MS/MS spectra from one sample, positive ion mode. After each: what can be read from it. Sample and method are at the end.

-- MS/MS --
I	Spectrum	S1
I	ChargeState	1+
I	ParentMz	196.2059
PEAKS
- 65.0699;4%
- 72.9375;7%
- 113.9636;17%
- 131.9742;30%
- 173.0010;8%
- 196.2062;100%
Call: Reads as inorganic or metal-containing ion. It comes off at 4.3 min.

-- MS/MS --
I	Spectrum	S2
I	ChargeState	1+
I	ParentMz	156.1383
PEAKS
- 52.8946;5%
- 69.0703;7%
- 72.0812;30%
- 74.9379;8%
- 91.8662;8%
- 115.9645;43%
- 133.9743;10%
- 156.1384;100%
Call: Likely formula C9H17NO ([M+H]+, ion C9H18NO+). It comes off at 4.9 min.

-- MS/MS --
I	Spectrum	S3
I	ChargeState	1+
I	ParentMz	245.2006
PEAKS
- 98.0572;6%
- 188.1433;11% "C13H18N+ (loss of C3H7N)"
- 202.1593;9% "C14H20N+ (loss of C2H5N)"
- 245.2009;100% "C16H25N2+ (precursor)"
Call: Likely formula C16H24N2 ([M+H]+, ion C16H25N2+). It comes off at 5.7 min.
Structure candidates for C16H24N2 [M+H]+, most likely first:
CC12CNCC(C)(CN(Cc3ccccc3)C1)C2 0.13
something else 0.87

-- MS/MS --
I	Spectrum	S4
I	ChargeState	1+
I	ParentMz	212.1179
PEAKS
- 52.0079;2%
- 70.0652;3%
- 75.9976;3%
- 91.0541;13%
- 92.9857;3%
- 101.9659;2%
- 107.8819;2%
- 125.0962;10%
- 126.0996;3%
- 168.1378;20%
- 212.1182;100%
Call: Not annotated. It comes off at 5.7 min.

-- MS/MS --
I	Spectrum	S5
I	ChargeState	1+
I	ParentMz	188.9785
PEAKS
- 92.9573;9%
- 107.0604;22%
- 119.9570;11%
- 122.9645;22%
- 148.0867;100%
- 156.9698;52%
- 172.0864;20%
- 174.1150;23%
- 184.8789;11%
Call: Reads as inorganic or metal-containing ion. It comes off at 6.0 min.

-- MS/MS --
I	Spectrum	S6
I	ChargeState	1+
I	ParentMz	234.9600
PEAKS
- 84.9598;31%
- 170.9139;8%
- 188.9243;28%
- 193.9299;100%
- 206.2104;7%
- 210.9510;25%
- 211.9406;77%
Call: Reads as inorganic or metal-containing ion. It comes off at 6.4 min.

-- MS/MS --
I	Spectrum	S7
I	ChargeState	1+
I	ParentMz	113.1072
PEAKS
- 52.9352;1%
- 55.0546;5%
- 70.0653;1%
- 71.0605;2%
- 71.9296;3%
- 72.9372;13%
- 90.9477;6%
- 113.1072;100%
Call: Reads as inorganic or metal-containing ion. It comes off at 10.8 min.

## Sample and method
Instrument: Q Exactive
Run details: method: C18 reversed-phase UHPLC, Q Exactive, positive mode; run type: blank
Study: SEED - Rat Cecum
